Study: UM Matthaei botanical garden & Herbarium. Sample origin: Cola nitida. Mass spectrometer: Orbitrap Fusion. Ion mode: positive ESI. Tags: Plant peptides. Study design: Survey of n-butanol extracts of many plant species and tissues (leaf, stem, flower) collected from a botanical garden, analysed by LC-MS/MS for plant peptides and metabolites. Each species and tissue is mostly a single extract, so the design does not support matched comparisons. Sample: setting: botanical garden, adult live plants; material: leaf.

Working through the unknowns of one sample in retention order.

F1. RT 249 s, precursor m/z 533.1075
533.1067:30[C28H21O11+ precursor] 515.0964:8[C28H19O10+ (loss of H2O)] 411.0693:3 407.0753:40 384.6530:3 381.0966:6[C21H17O7+] 379.0812:6[C21H15O7+] 287.0547:100[C15H11O6+] 285.0396:5[C15H9O6+] 275.0550:4 247.0600:50[C13H11O5+] 137.0241:2
Annotation: Ion C28H21O11+, likely [M+H]+ of C28H20O11; structure open. Confidence 0.78.

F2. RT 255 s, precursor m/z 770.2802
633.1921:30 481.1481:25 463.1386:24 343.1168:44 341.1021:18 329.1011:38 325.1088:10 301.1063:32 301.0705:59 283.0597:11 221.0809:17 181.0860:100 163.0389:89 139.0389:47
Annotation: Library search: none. No formula scored well. By mass alone: 139.0389 C7H7O3+.

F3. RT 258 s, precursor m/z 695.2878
695.2879:21[C32H48NaO15+ precursor] 651.2983:100[C31H48NaO13+ (loss of CO2)] 633.2893:9[C31H46NaO12+ (loss of CH2O3)] 549.2335:5[C28H37O11+] 505.2402:9[C25H38NaO9+] 349.1104:28[C12H22NaO10+] 331.1005:5[C12H20NaO9+] 203.0532:2
Annotation: Ion formula probably C32H48NaO15+. This scan alone may not settle the call. Confidence 0.81.

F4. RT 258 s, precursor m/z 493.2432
439.2128:26[C26H31O6+ (loss of 3 H2O)] 431.2408:18 413.2336:57[C25H33O5+ (loss of CH4O4)] 395.2234:33[C25H31O4+ (loss of CH6O5)] 377.2102:26 359.1868:18[C21H27O5+] 329.1742:57[C20H25O4+] 297.1849:29[C20H25O2+] 285.1847:100[C19H25O2+] 283.1691:24[C19H23O2+] 267.1743:33[C19H23O+] 129.0545:48[C6H9O3+] 85.0290:94[C4H5O2+] 71.0498:83[C4H7O+]
Annotation: Ion C26H37O9+, likely [M+H]+ of C26H36O9; structure open. Confidence 0.82.

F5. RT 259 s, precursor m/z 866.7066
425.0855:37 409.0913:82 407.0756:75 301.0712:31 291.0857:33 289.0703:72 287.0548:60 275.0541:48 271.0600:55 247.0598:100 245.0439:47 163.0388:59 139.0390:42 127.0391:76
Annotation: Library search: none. No formula scored well. By mass alone: 139.0390 C7H7O3+, 127.0391 C6H7O3+.

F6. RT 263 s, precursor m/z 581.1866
497.1442:50[C26H25O10+ (loss of CH8O4)] 479.1331:40[C26H23O9+] 461.1233:45[C26H21O8+] 449.1220:50 431.1341:85[C22H23O9+] 419.1115:72 413.1225:32[C22H21O8+] 407.1122:69 395.1123:71 383.1117:48 365.1014:47 353.1017:70[C20H17O6+] 329.1019:29[C18H17O6+] 107.0494:100[C7H7O+]
Annotation: Ion C27H33O14+, likely [M+H]+ of C27H32O14; structure open. Confidence 0.81.
Chance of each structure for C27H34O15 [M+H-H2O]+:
Phloretin + C-Hex, C-Hex, O=C(CCc1ccc(O)cc1)c1c(O)c(C2OC(CO)C(O)C(O)C2O)c(O)c(C2OC(CO)C(O)C(O)C2O)c1O 10%
not listed 90%

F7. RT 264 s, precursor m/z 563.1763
497.1447:37[C26H25O10+ (loss of CH6O3)] 485.1423:41 479.1318:29 467.1329:42[C25H23O9+ (loss of C2H8O4)] 461.1230:27[C26H21O8+] 449.1230:57[C25H21O8+] 431.1336:73[C22H23O9+] 419.1114:87 407.1119:100 395.1114:32 365.1020:37[C21H17O6+] 353.1017:66[C20H17O6+] 301.0700:32 107.0495:74[C7H7O+]
Annotation: The ion is C27H31O13+. Confidence 0.98.

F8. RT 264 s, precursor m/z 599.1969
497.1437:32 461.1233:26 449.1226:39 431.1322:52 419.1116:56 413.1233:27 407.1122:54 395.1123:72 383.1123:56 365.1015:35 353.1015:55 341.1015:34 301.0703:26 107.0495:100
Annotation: [M+H]+ of C27H34O15, probably Phloretin + C-Hex, C-Hex, O=C(CCc1ccc(O)cc1)c1c(O)c(C2OC(CO)C(O)C(O)C2O)c(O)c(C2OC(CO)C(O)C(O)C2O)c1O.

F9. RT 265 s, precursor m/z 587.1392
509.1085:73[C26H21O11+ (loss of H7NaO3)] 491.0966:67 473.0865:40 461.0866:25[C25H17O9+] 449.0871:18[C24H17O9+] 443.0748:19 431.0764:100[C24H15O8+] 407.0757:54 397.0542:11[C18H14NaO9+] 389.0650:41[C20H14NaO7+] 377.0665:26 355.0452:15[C18H11O8+] 337.0347:11 313.0349:16[C16H9O7+]
Annotation: Ion C26H28NaO14+, likely [M+Na]+ of C26H28O14; structure open. This scan alone may not settle the call. Confidence 0.80.
Chance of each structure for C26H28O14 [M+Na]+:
O=c1cc(-c2ccc(O)cc2)oc2cc(OC3OC(CO)C(O)C(O)C3O)c(C3OCC(O)C(O)C3O)c(O)c12 31%
not listed 69%

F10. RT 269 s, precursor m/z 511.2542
349.1993:7 331.1903:100[C20H27O4+] 313.1795:71[C20H25O3+] 295.1690:41 285.1845:4 267.1728:11 255.1382:5[C17H19O2+] 249.1631:5 243.1392:5[C16H19O2+] 163.0600:4[C6H11O5+] 145.0493:8[C6H9O4+] 127.0391:7[C6H7O3+] 97.0286:5[C5H5O2+] 85.0289:29[C4H5O2+]
Annotation: Ion C26H39O10+, likely [M+H]+ of C26H38O10; structure open. Confidence 0.88.

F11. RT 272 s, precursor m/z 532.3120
335.2215:9[C20H31O4+] 317.2113:9 299.2005:5 289.2161:94[C19H29O2+] 271.2055:100[C19H27O+] 259.2057:10[C18H27O+] 253.1950:30[C19H25+] 243.2107:8[C18H27+] 241.1951:3 189.1268:3 180.0866:8[C6H14NO5+] 145.0496:3 95.0860:2 85.0289:3
Annotation: [M+NH4]+ of C26H42O10; a weak lead is CC1(CCOC2OC(CO)C(O)C(O)C2O)CCC23OC2(C1)C(O)CC1C(C)(C(=O)O)CCCC13C or something close to it. Likely class: Prenol lipids. Confidence 0.60.
Chance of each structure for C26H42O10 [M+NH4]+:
CC1(CCOC2OC(CO)C(O)C(O)C2O)CCC23OC2(C1)C(O)CC1C(C)(C(=O)O)CCCC13C 20%
CC1(CCOC2OC(CO)C(O)C(O)C2O)CCC2(O)C(CC(=O)C3C(C)(C(=O)O)CCCC32C)C1 7%
CC12CCC3C(CC(O)C4C(C)(C(=O)O)CCCC34C)(C1)OC2COC1OC(CO)C(O)C(O)C1O 6%
not listed 67%

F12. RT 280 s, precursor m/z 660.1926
619.7861:3 491.1193:51[C23H23O12+] 475.5434:3 442.3086:3 409.0915:78[C22H17O8+] 395.8379:2 391.0808:88[C22H15O7+] 299.0546:25[C16H11O6+] 257.0443:100[C14H9O5+] 257.0168:5 219.2684:3 147.0744:2 124.1610:3
Annotation: Ion C31H34NO15+, likely [M+NH4]+ of C31H30O15; structure open. This scan alone may not settle the call. Confidence 0.79.

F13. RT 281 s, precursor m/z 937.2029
799.1570:9 565.0955:33[C26H22NaO13+] 547.0836:11 537.1092:16[C20H25O17+] 529.0778:13[C28H17O11+] 517.0783:9[C27H17O11+] 501.0831:18[C27H17O10+] 487.0681:23[C26H15O10+] 463.0660:88[C24H15O10+] 459.0720:22[C25H15O9+] 435.0720:39[C23H15O9+] 433.0576:14 405.0639:23[C13H18NaO13+] 163.0387:100[C9H7O3+]
Annotation: Ion formula probably C42H42NaO23+. This ion alone may not settle the call. Confidence 0.51.

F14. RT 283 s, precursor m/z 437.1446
365.1016:17[C21H17O6+ (loss of H8O4)] 353.1011:33 341.1017:32[C19H17O6+ (loss of C2H8O4)] 336.3873:8 317.1006:26 299.0908:14 287.0919:22[C16H15O5+] 277.0697:8 275.0914:9[C15H15O5+] 235.0605:22[C12H11O5+] 211.0604:19[C10H11O5+] 193.0500:12[C10H9O4+] 151.0386:8[C8H7O3+] 107.0495:100[C7H7O+]
Annotation: Likely Nothofagin, O=C(CCc1ccc(O)cc1)c1c(O)cc(O)c(C2OC(CO)C(O)C(O)C2O)c1O or a close isomer (C21H24O10, [M+H]+). Likely class: Linear 1,3-diarylpropanoids. Confidence 0.74.
Chance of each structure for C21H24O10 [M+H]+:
Nothofagin, O=C(CCc1ccc(O)cc1)c1c(O)cc(O)c(C2OC(CO)C(O)C(O)C2O)c1O 47%
Phloridzin, O=C(CCc1ccc(O)cc1)c1c(O)cc(O)cc1OC1OC(CO)C(O)C(O)C1O 3%
not listed 50%

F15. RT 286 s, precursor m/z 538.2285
325.1433:6[C20H21O4+] 323.1276:25 311.1275:38[C19H19O4+] 291.1017:11[C19H15O3+] 279.1016:12[C18H15O3+] 199.0755:6[C13H11O2+] 193.0860:8[C11H13O3+] 175.0754:100[C11H11O2+] 163.0753:34[C10H11O2+] 163.0386:6[C9H7O3+] 161.0600:11[C10H9O2+] 137.0597:85[C8H9O2+] 131.0489:5[C9H7O+] 85.0289:7[C4H5O2+]
Annotation: [M+NH4]+ of C26H32O11; a weak lead is COc1cc(C2Oc3c(OC)cc(C=CCO)cc3C2COC2OC(CO)C(O)C(O)C2O)ccc1O or something close to it. Likely class: 2-arylbenzofuran flavonoids. Confidence 0.52.
Chance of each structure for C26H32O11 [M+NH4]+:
Dehydrodiconiferyl alcohol 4-O-beta-D-glucopyranoside, COc1cc(C2Oc3c(OC)cc(C=CCO)cc3C2CO)ccc1OC1OC(CO)C(O)C(O)C1O 30%
COc1cc(C2Oc3c(OC)cc(C=CCO)cc3C2COC2OC(CO)C(O)C(O)C2O)ccc1O 5%
COc1cc(C2Oc3c(OC)cc(C=CCOC4OC(CO)C(O)C(O)C4O)cc3C2CO)ccc1O 5%
not listed 60%

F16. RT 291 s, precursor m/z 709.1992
709.2012:14[C32H37O18+ precursor] 620.5735:4 547.1667:29[C23H31O15+] 373.1134:10[C16H21O10+] 355.1035:70[C16H19O9+] 337.0921:32[C16H17O8+] 327.1087:38[C15H19O8+] 319.0831:4 291.0844:3 242.9991:2 181.0500:3 163.0389:100[C9H7O3+] 162.9264:3 128.8444:3
Annotation: Ion formula probably C32H37O18+. This scan alone may not settle the call. Confidence 0.76.

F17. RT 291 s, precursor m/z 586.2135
505.7398:7 336.3946:11 336.3590:13 91.0548:100[C7H7+] 85.0285:6[C4H5O2+] 59.0139:7
Annotation: Ion formula probably C26H36NO14+. Confidence 0.85.
Chance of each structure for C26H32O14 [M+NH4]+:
O=C(OCc1ccccc1)c1cccc(OC2OC(CO)C(O)C(O)C2O)c1OC1OC(CO)C(O)C(O)C1O 10%
O=C(OCc1ccccc1)c1c(OC2OC(CO)C(O)C(O)C2O)cccc1OC1OC(CO)C(O)C(O)C1O 5%
not listed 85%

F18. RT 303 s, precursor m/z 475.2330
475.2335:33[C26H35O8+ precursor] 411.0577:6 313.1794:100[C20H25O3+] 295.1685:34 277.1590:9[C20H21O+] 267.1371:7 187.0751:7[C12H11O2+] 163.0389:18[C9H7O3+] 147.1167:14[C11H15+] 147.0436:6[C9H7O2+] 145.0497:7[C6H9O4+] 127.0392:16[C6H7O3+] 97.0287:6[C5H5O2+] 85.0290:20[C4H5O2+]
Annotation: Ion formula probably C26H35O8+. Confidence 0.81.

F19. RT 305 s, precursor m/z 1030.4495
787.5554:7 487.1793:9[C20H32NaO12+] 469.1757:7[C15H33O16+] 347.1864:8[C20H27O5+] 341.1225:77 325.1280:10[C16H21O7+] 323.1122:16[C16H19O7+] 285.1850:8[C19H25O2+] 179.0703:100[C10H11O3+] 161.0595:26[C10H9O2+] 151.0758:8[C9H11O2+] 133.0642:7[C9H9O+] 129.0544:9[C6H9O3+] 85.0290:10[C4H5O2+]
Annotation: Ion formula probably C46H73NNaO23+. This ion alone may not settle the call. Confidence 0.84.

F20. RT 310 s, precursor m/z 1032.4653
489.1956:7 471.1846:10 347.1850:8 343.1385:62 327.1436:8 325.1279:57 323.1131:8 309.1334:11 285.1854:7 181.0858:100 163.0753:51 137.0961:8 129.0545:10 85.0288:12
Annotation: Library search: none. No formula scored well. By mass alone: 137.0961 C9H13O+, 129.0545 C6H9O3+, 85.0288 C4H5O2+.

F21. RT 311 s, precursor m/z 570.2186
229.0861:3 163.0600:13[C6H11O5+] 145.0495:58[C6H9O4+] 127.0390:30[C6H7O3+] 109.0287:5[C6H5O2+] 107.0494:9[C7H7O+] 99.0443:2 97.0288:17[C5H5O2+] 91.0547:100[C7H7+] 85.0289:69[C4H5O2+] 69.0341:4[C4H5O+] 61.0292:3
Annotation: [M+NH4]+ of C26H32O13; a weak lead is O=C(OCc1ccccc1)c1ccccc1OC1OC(COC2OC(CO)C(O)C(O)C2O)C(O)C(O)C1O or something close to it. Confidence 0.52.
Chance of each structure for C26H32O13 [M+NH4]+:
O=C(OCc1ccccc1)c1ccccc1OC1OC(COC2OC(CO)C(O)C(O)C2O)C(O)C(O)C1O 18%
not listed 82%

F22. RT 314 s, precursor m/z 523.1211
523.1212:100[C25H24NaO11+ precursor] 505.1142:8 396.9734:7 377.0837:56[C16H18NaO9+] 361.0883:62 359.0753:10[C16H16NaO8+] 336.4004:11 277.9483:6 215.0534:9[C7H12NaO6+] 197.0431:8[C7H10NaO5+] 171.8999:6 169.0262:12[C9H6NaO2+] 147.0440:6[C9H7O2+] 66.9546:6
Annotation: The ion is C25H24NaO11+. Likely class: Organooxygen compounds. Confidence 0.99.

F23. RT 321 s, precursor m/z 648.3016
336.3904:7 336.3547:4 329.1765:5 286.1248:3 285.1843:9 283.1693:4 267.0864:41[C13H15O6+] 249.0756:11[C13H13O5+] 231.0649:7[C13H11O4+] 127.0389:8[C6H7O3+] 105.0338:100[C7H5O+] 81.0274:3 53.9346:2
Annotation: Ion formula probably C33H46NO12+. Confidence 0.84.

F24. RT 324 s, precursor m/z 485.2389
336.3886:4 311.2703:2 237.1847:26[C15H25O2+] 219.1742:100[C15H23O+] 163.1115:12[C11H15O+] 105.0188:2 98.0048:2
Annotation: Ion C24H37O10+, likely [M+H]+ of C24H36O10; structure open. Likely class: Prenol lipids. Confidence 0.83.

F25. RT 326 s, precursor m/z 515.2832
515.2818:96[C24H44NaO10+ precursor] 471.1258:52 429.1157:9 353.2293:100[C18H34NaO5+] 353.1852:4 336.4158:4 336.3757:4 271.0427:5[C9H12NaO8+] 267.0627:4 227.0519:3 185.0421:4 79.0892:2
Annotation: Ion formula probably C24H44NaO10+. Confidence 0.73.

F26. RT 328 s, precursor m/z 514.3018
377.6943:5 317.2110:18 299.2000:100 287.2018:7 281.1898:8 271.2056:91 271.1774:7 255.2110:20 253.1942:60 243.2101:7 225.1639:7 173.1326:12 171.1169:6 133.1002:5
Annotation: Ion C26H44NO9+, likely [M+NH4]+ of C26H40O9; structure open.

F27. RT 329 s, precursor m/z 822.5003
439.3561:3 366.1392:32[C14H24NO10+] 247.1687:3 222.0968:10[C8H16NO6+] 205.1949:5[C15H25+] 204.0866:100[C8H14NO5+] 203.1792:3 191.1791:4 186.0759:34[C8H12NO4+] 168.0654:22[C8H10NO3+] 144.0658:5[C6H10NO3+] 138.0549:25[C7H8NO2+] 126.0551:34[C6H8NO2+] 84.0449:4
Annotation: [M+H]+ of C44H71NO13; a weak lead is CC(=O)NC1C(OC2CCC3(C)C(CCC4(C)C3CC=C3C5CC(C)(C)CCC5(C(=O)O)CCC34C)C2(C)C)OC(COC2OC(CO)C(O)C(O)C2O)C(O)C1O or something close to it. Confidence 0.52.
Chance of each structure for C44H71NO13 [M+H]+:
CC(=O)NC1C(OC2CCC3(C)C(CCC4(C)C3CC=C3C5CC(C)(C)CCC5(C(=O)O)CCC34C)C2(C)C)OC(COC2OC(CO)C(O)C(O)C2O)C(O)C1O 18%
CC(=O)NC1C(OC2C(O)C(CO)OC(OC3CCC4(C)C(CCC5(C)C4CC=C4C6CC(C)(C)CCC6(C(=O)O)CCC45C)C3(C)C)C2O)OC(CO)C(O)C1O (in silico) 5%
lotoidoside E, CC(=O)NC1C(OC2CCC3(C)C(CCC4(C)C3CC=C3C5CC(C)(C)CCC5(C(=O)O)CCC34C)C2(C)C)OC(CO)C(O)C1OC1OC(CO)C(O)C(O)C1O 4%
not listed 73%

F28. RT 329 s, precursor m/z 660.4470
439.3570:6[C30H47O2+] 366.1393:5 247.1697:3 222.0973:7[C8H16NO6+] 205.1948:5[C15H25+] 204.0865:100[C8H14NO5+] 203.1788:3 191.1784:5 186.0760:13[C8H12NO4+] 168.0654:13[C8H10NO3+] 144.0653:4 138.0549:18[C7H8NO2+] 126.0550:32[C6H8NO2+]
Annotation: Ion C38H62NO8+, likely [M+H]+ of C38H61NO8; structure open. Confidence 0.90.
Chance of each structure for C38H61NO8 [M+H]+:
Aridanin, CC(=O)NC1C(OC2CCC3(C)C(CCC4(C)C3CC=C3C5CC(C)(C)CCC5(C(=O)O)CCC34C)C2(C)C)OC(CO)C(O)C1O 18%
CC(=O)NC1C(OC2CCC3(C)C(CCC4(C)C3CC=C3C5C(C)C(C)CCC5(C(=O)O)CCC34C)C2(C)C)OC(CO)C(O)C1O 15%
not listed 67%

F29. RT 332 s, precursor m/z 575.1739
575.1725:100[C26H32NaO13+ precursor] 443.0451:2 347.0953:24[C12H20NaO10+] 293.7403:2 203.0528:19[C6H12NaO6+] 167.0311:2[C6H8NaO4+] 145.8388:2 136.9027:2 96.1076:2 69.8848:2
Annotation: Ion formula probably C26H32NaO13+. Confidence 0.88.
Chance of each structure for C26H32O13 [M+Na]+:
OCC1OC(OC2C(CO)OC(Oc3ccc(C=Cc4cc(O)cc(O)c4)cc3)C(O)C2O)C(O)C(O)C1O 11%
OCC1OC(OC2C(CO)OC(Oc3cc(O)cc(C=Cc4ccc(O)cc4)c3)C(O)C2O)C(O)C(O)C1O 7%
OCC1OC(OCC2OC(Oc3cc(O)cc(C=Cc4ccc(O)cc4)c3)C(O)C(O)C2O)C(O)C(O)C1O 5%
OCC1OC(OC2C(Oc3cc(O)cc(C=Cc4ccc(O)cc4)c3)OC(CO)C(O)C2O)C(O)C(O)C1O 4%
not listed 73%
